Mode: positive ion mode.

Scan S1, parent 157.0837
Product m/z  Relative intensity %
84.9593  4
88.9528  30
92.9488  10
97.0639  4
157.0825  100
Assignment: Likely inorganic or metal-containing ion. This scan alone may not settle the call. Retention 302 s.

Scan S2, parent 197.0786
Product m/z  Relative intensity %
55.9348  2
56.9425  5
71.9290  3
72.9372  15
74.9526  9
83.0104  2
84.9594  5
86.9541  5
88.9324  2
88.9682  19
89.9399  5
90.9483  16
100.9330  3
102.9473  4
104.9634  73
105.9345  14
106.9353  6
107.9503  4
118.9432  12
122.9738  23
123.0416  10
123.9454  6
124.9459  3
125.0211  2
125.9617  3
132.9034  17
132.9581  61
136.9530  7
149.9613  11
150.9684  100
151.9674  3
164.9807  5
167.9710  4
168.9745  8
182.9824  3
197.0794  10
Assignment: Likely inorganic or metal-containing ion. Retention 302 s.

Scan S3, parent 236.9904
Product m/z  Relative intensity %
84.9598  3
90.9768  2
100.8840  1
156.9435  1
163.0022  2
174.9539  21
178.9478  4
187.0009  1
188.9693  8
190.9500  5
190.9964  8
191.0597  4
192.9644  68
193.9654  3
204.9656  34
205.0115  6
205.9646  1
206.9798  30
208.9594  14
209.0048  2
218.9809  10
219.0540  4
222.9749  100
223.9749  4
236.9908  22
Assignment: Likely inorganic or metal-containing ion. Retention 302 s.

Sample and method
Sample origin: Mus musculus
MS platform: Q Exactive HF
Sample: material: pancreatic islets
Project: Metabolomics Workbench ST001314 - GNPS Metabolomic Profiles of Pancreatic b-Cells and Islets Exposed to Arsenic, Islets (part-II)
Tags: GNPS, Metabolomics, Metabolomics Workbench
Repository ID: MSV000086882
